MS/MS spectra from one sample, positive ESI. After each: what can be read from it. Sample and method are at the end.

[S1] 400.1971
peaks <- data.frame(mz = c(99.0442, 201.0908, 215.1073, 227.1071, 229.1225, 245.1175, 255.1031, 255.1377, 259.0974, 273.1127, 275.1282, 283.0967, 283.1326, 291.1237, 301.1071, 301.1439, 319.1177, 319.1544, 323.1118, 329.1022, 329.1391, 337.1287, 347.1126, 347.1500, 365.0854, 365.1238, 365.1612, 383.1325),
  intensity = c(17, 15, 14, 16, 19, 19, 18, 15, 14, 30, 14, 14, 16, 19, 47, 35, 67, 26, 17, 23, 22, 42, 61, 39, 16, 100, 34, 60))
Ion C19H30NO8+, likely [M+NH4]+ of C19H26O8; structure open. It comes off at 238 s.
Peak assignments: 365.1612 = C19H25O7+ loss of H2O + NH3 | 347.1500 = C19H23O6+ loss of 2 H2O + NH3 | 337.1287 = C17H21O7+ loss of C2H9NO | 329.1391 = C19H21O5+ loss of H9NO3 | 323.1118 = C16H19O7+ loss of C3H11NO | 319.1544 = C18H23O5+ loss of CH7NO3 | 319.1177 = C17H19O6+ loss of C2H11NO2 | 301.1439 = C18H21O4+ loss of CH9NO4 | 301.1071 = C17H17O5+ loss of C2H13NO3 | 291.1237 = C16H19O5+ loss of C3H11NO3 | 283.1326 = C18H19O3+ loss of CH11NO5 | 283.0967 = C17H15O4+ loss of C2H15NO4 | 275.1282 = C16H19O4+ loss of C3H11NO4 | 273.1127 = C16H17O4+ loss of C3H13NO4 | 255.1377 = C17H19O2+ loss of C2H11NO6 | 215.1073 = C14H15O2+ loss of C5H15NO6 | 201.0908 = C13H13O2+ loss of C6H17NO6 | 99.0442 = C5H7O2+

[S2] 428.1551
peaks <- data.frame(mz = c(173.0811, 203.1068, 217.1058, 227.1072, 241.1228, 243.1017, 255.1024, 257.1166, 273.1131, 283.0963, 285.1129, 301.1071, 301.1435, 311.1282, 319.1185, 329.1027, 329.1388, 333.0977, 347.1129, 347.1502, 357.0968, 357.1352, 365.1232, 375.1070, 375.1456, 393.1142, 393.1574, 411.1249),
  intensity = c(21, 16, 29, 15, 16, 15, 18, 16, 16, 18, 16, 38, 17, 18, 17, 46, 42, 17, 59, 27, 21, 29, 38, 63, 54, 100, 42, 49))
Ion C19H26NO10+, likely [M+NH4]+ of C19H22O10; structure open. It comes off at 224 s.
Peak assignments: 375.1070 = C19H19O8+ loss of 2 H2O + NH3 | 365.1232 = C18H21O8+ loss of CH5NO2 | 357.0968 = C19H17O7+ loss of H9NO3 | 347.1129 = C18H19O7+ loss of CH7NO3 | 333.0977 = C17H17O7+ loss of C2H9NO3 | 329.1027 = C18H17O6+ loss of CH9NO4 | 319.1185 = C17H19O6+ loss of C2H7NO4 | 301.1435 = C18H21O4+ loss of CH5NO6 | 301.1071 = C17H17O5+ loss of C2H9NO5 | 285.1129 = C17H17O4+ loss of C2H9NO6 | 283.0963 = C17H15O4+ loss of C2H11NO6 | 273.1131 = C16H17O4+ loss of C3H9NO6 | 257.1166 = C16H17O3+ loss of C3H9NO7 | 255.1024 = C16H15O3+ loss of C3H11NO7 | 243.1017 = C15H15O3+ loss of C4H11NO7 | 241.1228 = C16H17O2+ loss of C3H9NO8 | 227.1072 = C15H15O2+ | 203.1068 = C13H15O2+ | 173.0811 = C8H13O4+

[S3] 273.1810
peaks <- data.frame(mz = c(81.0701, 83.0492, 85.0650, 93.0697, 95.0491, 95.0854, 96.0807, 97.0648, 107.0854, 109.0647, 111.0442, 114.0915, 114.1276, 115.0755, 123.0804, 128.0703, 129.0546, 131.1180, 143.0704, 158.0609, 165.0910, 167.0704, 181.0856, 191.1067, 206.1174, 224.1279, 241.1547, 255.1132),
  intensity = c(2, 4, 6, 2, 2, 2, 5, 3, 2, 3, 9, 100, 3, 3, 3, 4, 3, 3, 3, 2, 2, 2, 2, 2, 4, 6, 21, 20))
Ion C13H25N2O4+, likely [M+H]+ of C13H24N2O4; structure open. Likely class: Fatty Acyls. It comes off at 240 s.
Peak assignments: 241.1547 = C12H21N2O3+ loss of CH4O | 224.1279 = C12H18NO3+ loss of CH7NO | 114.0915 = C6H12NO+ loss of C7H13NO3 | 111.0442 = C6H7O2+ loss of C7H18N2O2 | 96.0807 = C6H10N+ loss of C7H15NO4 | 85.0650 = C5H9O+ loss of C8H16N2O3
Chance of each structure for C13H24N2O4 [M+H]+: NC(=O)CCCCCNC(=O)CCCCCC(=O)O (in silico) 7% | COC(=O)CCCCC(=O)NCCCCCC(N)=O (in silico) 5% | not listed 88%

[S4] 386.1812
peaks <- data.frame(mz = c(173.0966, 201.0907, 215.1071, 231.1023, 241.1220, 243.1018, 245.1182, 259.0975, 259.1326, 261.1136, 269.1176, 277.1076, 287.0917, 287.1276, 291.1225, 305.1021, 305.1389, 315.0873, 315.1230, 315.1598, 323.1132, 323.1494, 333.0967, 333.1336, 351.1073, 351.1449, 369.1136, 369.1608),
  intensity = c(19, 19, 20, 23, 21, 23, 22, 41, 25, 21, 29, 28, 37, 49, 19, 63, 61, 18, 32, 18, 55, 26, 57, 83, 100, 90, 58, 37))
Ion C18H28NO8+, likely [M+NH4]+ of C18H24O8; structure open. It comes off at 237 s.
Peak assignments: 351.1449 = C18H23O7+ loss of H2O + NH3 | 333.1336 = C18H21O6+ loss of 2 H2O + NH3 | 323.1494 = C17H23O6+ loss of CH5NO2 | 323.1132 = C16H19O7+ loss of C2H9NO | 315.1230 = C18H19O5+ loss of H9NO3 | 305.1389 = C17H21O5+ loss of CH7NO3 | 305.1021 = C16H17O6+ loss of C2H11NO2 | 291.1225 = C16H19O5+ loss of C2H9NO3 | 287.1276 = C17H19O4+ loss of CH9NO4 | 287.0917 = C16H15O5+ loss of C2H13NO3 | 277.1076 = C15H17O5+ loss of C3H11NO3 | 269.1176 = C17H17O3+ loss of CH11NO5 | 259.1326 = C16H19O3+ loss of C2H9NO5 | 259.0975 = C15H15O4+ loss of C3H13NO4 | 245.1182 = C15H17O3+ loss of C3H11NO5 | 243.1018 = C15H15O3+ loss of C3H13NO5 | 241.1220 = C16H17O2+ loss of C2H11NO6 | 201.0907 = C13H13O2+ loss of C5H15NO6 | 173.0966 = C12H13O+

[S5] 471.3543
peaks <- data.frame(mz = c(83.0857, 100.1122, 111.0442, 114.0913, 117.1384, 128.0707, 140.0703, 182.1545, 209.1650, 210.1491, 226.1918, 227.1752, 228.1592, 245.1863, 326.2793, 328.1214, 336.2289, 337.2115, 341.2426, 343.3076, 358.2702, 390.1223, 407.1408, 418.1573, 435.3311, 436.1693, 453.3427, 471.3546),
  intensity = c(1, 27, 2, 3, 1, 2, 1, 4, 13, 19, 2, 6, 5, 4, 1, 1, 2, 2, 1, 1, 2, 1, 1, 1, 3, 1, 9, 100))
[M+H]+ of C24H46N4O5; a weak lead is NCCCCCCNC(=O)CCCCC(=O)NCCCCCCNC(=O)CCCCC(=O)O or something close to it. It comes off at 235 s.
Peak assignments: 471.3546 = C24H47N4O5+ precursor | 453.3427 = C24H45N4O4+ loss of H2O | 358.2702 = C18H36N3O4+ loss of C6H11NO | 343.3076 = C18H39N4O2+ loss of C6H8O3 | 341.2426 = C18H33N2O4+ loss of C6H14N2O | 245.1863 = C12H25N2O3+ | 228.1592 = C12H22NO3+ | 227.1752 = C12H23N2O2+ | 226.1918 = C12H24N3O+ | 210.1491 = C12H20NO2+ | 209.1650 = C12H21N2O+ | 182.1545 = C11H20NO+ | 128.0707 = C6H10NO2+ | 114.0913 = C6H12NO+ | 111.0442 = C6H7O2+ | 100.1122 = C6H14N+
Chance of each structure for C24H46N4O5 [M+H]+: NCCCCCCNC(=O)CCCCC(=O)NCCCCCCNC(=O)CCCCC(=O)O 40% | not listed 60%

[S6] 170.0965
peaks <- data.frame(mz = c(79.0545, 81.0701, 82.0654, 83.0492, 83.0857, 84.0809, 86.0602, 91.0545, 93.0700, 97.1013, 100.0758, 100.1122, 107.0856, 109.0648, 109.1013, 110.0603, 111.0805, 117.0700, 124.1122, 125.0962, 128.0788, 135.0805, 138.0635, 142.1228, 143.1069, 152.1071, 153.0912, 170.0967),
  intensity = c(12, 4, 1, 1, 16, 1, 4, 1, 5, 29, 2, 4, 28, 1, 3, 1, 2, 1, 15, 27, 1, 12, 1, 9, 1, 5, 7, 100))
Low-mass fragments fit 117.0700 C9H9+. No formula scored well. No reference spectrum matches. It comes off at 251 s.

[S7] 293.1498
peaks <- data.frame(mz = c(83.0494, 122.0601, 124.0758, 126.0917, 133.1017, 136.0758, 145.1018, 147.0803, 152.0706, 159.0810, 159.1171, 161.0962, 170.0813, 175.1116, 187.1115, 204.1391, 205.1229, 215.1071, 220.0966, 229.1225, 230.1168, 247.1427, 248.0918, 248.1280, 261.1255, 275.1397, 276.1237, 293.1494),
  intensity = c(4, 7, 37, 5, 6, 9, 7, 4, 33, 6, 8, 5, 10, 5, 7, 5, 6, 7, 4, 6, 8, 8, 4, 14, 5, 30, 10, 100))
Ion C15H21N2O4+, likely [M+H]+ of C15H20N2O4; structure open. It comes off at 246 s.
Peak assignments: 293.1494 = C15H21N2O4+ precursor | 276.1237 = C15H18NO4+ loss of NH3 | 275.1397 = C15H19N2O3+ loss of H2O | 248.1280 = C14H18NO3+ loss of CH3NO | 248.0918 = C13H14NO4+ loss of C2H7N | 230.1168 = C14H16NO2+ loss of CH5NO2 | 220.0966 = C12H14NO3+ loss of C3H7NO | 215.1071 = C14H15O2+ loss of CH6N2O2 | 205.1229 = C13H17O2+ loss of C2H4N2O2 | 204.1391 = C13H18NO+ loss of C2H3NO3 | 187.1115 = C13H15O+ loss of C2H6N2O3 | 175.1116 = C12H15O+ loss of C3H6N2O3 | 170.0813 = C8H12NO3+ loss of C7H9NO | 161.0962 = C11H13O+ loss of C4H8N2O3 | 159.1171 = C12H15+ loss of C3H6N2O4 | 159.0810 = C11H11O+ loss of C4H10N2O3 | 152.0706 = C8H10NO2+ loss of C7H11NO2 | 147.0803 = C10H11O+ loss of C5H10N2O3 | 145.1018 = C11H13+ loss of C4H8N2O4 | 136.0758 = C8H10NO+ loss of C7H11NO3 | 133.1017 = C10H13+ loss of C5H8N2O4 | 126.0917 = C7H12NO+ loss of C8H9NO3 | 124.0758 = C7H10NO+ loss of C8H11NO3 | 122.0601 = C7H8NO+ loss of C8H13NO3 | 83.0494 = C5H7O+

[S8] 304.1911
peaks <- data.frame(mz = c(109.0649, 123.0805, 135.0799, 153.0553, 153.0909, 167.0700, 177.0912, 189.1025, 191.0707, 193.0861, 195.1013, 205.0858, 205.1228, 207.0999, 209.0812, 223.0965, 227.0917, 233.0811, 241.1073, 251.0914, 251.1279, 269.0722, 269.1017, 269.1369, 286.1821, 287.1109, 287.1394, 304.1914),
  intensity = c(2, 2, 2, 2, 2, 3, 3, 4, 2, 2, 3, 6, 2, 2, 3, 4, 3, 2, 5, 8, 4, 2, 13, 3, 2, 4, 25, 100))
Tentative composition C18H26NO3+. It comes off at 209 s.

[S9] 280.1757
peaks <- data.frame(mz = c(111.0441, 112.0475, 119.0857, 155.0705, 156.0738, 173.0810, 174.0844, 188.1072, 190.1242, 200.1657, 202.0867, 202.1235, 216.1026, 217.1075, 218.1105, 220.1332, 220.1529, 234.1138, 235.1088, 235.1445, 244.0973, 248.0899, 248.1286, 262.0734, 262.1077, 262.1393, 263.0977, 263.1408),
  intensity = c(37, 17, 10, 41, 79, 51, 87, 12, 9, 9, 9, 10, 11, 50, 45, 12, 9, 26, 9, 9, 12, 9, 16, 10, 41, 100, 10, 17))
Composition C12H26NO6+; not identified further. A better scan would help confirm this. It comes off at 233 s.

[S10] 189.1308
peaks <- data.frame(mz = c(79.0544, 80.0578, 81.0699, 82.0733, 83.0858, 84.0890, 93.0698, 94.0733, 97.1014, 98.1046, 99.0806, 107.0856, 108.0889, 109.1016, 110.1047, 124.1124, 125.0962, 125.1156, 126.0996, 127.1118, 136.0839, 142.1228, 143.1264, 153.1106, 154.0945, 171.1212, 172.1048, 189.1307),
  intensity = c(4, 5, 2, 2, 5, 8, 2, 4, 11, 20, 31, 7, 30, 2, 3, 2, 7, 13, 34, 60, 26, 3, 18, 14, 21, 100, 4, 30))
Composition C9H18NO3+; not identified further. The selected precursor is its M+1 isotope peak. It comes off at 248 s.

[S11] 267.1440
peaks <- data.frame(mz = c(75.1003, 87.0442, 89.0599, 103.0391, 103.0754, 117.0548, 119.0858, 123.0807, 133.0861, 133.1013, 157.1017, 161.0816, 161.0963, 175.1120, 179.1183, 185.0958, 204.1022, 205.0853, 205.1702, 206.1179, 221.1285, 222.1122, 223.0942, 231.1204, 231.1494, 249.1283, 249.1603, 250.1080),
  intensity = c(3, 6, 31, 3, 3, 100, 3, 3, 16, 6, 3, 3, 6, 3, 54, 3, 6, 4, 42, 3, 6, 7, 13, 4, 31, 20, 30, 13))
Composition C11H23O7+; not identified further. A better scan would help confirm this. It comes off at 207 s.

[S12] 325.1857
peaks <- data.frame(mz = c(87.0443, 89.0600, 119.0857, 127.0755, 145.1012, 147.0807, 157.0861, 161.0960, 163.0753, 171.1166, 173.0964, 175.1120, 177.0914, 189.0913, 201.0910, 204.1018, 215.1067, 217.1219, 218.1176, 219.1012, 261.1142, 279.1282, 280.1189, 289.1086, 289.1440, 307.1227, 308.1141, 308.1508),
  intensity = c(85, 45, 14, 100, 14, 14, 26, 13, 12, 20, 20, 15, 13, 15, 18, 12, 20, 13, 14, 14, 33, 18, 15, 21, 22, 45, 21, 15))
Tentative composition C14H29O8+. It comes off at 248 s.
Peak assignments: 177.0914 = C11H13O2+ loss of C3H16O6 | 175.1120 = C12H15O+ loss of C2H14O7 | 173.0964 = C12H13O+ loss of C2H16O7 | 171.1166 = C13H15+ loss of CH14O8 | 163.0753 = C10H11O2+ loss of C4H18O6 | 161.0960 = C11H13O+ loss of C3H16O7 | 157.0861 = C8H13O3+ loss of C6H16O5 | 147.0807 = C10H11O+ loss of C4H18O7 | 145.1012 = C11H13+ loss of C3H16O8 | 127.0755 = C7H11O2+ loss of C7H18O6 | 119.0857 = C9H11+ | 89.0600 = C4H9O2+ | 87.0443 = C4H7O2+

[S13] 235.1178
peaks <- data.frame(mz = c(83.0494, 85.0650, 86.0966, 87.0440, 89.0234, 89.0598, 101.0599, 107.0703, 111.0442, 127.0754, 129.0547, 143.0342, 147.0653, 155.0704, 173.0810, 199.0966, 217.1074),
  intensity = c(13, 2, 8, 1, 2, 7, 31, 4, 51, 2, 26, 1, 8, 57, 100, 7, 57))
Tentatively 6-[2-(2-hydroxyethoxy)ethoxy]-6-oxohexanoic acid, O=C(O)CCCCC(=O)OCCOCCO (C10H18O6, [M+H]+). Likely class: Hydroxy acids and derivatives. It comes off at 227 s.
Peak assignments: 217.1074 = C10H17O5+ loss of H2O | 199.0966 = C10H15O4+ loss of 2 H2O | 173.0810 = C8H13O4+ loss of C2H6O2 | 155.0704 = C8H11O3+ loss of C2H8O3 | 147.0653 = C6H11O4+ loss of C4H8O2 | 129.0547 = C6H9O3+ loss of C4H10O3 | 111.0442 = C6H7O2+ loss of C4H12O4 | 101.0599 = C5H9O2+ loss of C5H10O4 | 89.0598 = C4H9O2+ loss of C6H10O4 | 83.0494 = C5H7O+ loss of C5H12O5
Chance of each structure for C10H18O6 [M+H]+: 6-[2-(2-hydroxyethoxy)ethoxy]-6-oxohexanoic acid, O=C(O)CCCCC(=O)OCCOCCO 53% | bis(2-hydroxyethyl) hexanedioate, O=C(CCCCC(=O)OCCO)OCCO 18% | not listed 29%

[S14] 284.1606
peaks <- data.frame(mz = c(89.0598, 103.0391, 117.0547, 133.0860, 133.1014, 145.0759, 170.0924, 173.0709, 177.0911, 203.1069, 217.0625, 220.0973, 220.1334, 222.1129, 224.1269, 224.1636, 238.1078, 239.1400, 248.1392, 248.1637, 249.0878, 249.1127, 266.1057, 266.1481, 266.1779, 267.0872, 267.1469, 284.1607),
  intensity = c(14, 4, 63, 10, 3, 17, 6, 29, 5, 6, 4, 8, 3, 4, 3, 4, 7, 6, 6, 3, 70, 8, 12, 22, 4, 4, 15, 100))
Low-mass fragments fit 170.0924 C7H12N3O2+, 133.0860 C6H13O3+, 117.0547 C5H9O3+, 103.0391 C4H7O3+, 89.0598 C4H9O2+. No formula scored well. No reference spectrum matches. It comes off at 211 s.

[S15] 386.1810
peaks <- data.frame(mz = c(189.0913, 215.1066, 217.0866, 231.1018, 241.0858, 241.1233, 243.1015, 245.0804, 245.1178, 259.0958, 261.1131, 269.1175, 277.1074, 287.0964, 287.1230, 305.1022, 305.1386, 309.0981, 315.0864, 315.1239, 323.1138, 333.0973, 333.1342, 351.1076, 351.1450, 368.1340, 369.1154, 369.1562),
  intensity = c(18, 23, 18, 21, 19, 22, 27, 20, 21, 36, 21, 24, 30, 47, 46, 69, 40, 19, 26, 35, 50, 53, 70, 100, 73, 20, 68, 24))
Mass differences fit H2O + NH3 to 351.1450. No formula scored well. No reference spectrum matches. It comes off at 214 s.

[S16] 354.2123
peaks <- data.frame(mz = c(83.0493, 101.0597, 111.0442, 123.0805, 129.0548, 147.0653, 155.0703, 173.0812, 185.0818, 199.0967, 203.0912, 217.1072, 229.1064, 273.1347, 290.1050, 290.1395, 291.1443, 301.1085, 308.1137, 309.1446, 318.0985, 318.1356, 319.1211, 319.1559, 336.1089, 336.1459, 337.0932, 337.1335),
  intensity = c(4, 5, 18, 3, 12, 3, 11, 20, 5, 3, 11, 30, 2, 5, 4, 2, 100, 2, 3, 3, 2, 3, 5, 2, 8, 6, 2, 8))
Ion C15H32NO8+, likely [M+NH4]+ of C15H28O8; structure open. It comes off at 212 s.
Peak assignments: 291.1443 = C13H23O7+ loss of C2H9NO | 273.1347 = C13H21O6+ loss of C2H11NO2 | 185.0818 = C9H13O4+ loss of C6H19NO4 | 173.0812 = C8H13O4+ loss of C7H19NO4 | 155.0703 = C8H11O3+ loss of C7H21NO5 | 129.0548 = C6H9O3+ | 111.0442 = C6H7O2+ | 101.0597 = C5H9O2+

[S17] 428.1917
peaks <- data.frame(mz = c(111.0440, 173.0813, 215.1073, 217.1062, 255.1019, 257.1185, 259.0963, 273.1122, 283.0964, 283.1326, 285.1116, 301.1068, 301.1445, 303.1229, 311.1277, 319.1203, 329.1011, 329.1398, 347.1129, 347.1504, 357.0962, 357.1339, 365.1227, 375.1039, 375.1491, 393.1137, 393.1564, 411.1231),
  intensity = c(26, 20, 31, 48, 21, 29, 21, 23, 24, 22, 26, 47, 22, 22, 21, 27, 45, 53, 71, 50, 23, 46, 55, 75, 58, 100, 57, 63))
Ion C20H30NO9+, likely [M+NH4]+ of C20H26O9; structure open. It comes off at 231 s.
Peak assignments: 393.1564 = C20H25O8+ loss of H2O + NH3 | 365.1227 = C18H21O8+ loss of C2H9NO | 357.1339 = C20H21O6+ loss of H9NO3 | 347.1504 = C19H23O6+ loss of CH7NO3 | 347.1129 = C18H19O7+ loss of C2H11NO2 | 329.1398 = C19H21O5+ loss of CH9NO4 | 329.1011 = C18H17O6+ loss of C2H13NO3 | 311.1277 = C19H19O4+ loss of CH11NO5 | 303.1229 = C17H19O5+ loss of C3H11NO4 | 301.1445 = C18H21O4+ loss of C2H9NO5 | 301.1068 = C17H17O5+ loss of C3H13NO4 | 285.1116 = C17H17O4+ loss of C3H13NO5 | 283.1326 = C18H19O3+ loss of C2H11NO6 | 283.0964 = C17H15O4+ loss of C3H15NO5 | 215.1073 = C14H15O2+ | 173.0813 = C8H13O4+ | 111.0440 = C6H7O2+

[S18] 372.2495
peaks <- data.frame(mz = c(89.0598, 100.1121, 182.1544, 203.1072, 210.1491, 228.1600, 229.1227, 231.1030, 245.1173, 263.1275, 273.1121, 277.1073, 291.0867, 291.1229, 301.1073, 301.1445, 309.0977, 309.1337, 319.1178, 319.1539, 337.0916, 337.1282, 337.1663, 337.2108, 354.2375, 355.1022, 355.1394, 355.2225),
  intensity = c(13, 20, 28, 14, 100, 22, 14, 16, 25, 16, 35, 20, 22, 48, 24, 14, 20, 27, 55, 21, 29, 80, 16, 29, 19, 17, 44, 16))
Composition C18H34N3O5+; not identified further. A better scan would help confirm this. Much of the strong signal is not assigned to this ion. It comes off at 242 s.

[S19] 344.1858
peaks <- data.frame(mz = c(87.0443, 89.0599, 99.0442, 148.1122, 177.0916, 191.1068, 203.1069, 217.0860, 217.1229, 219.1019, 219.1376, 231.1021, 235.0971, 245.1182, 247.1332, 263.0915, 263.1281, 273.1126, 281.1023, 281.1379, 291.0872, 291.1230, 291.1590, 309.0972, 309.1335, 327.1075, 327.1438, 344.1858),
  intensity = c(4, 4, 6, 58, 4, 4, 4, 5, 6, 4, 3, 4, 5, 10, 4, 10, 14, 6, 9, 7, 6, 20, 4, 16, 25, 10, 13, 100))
Tentative composition C20H26NO4+. It comes off at 254 s.

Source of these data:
Source given for the study: environmental samples
Instrument: Q Exactive
Study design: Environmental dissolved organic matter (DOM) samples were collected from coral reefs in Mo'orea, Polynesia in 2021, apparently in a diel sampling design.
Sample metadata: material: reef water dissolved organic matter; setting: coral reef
Data set: Moorea2021 Diel PearlJam Recharge
Tags: Coral reefs, DOM
Repository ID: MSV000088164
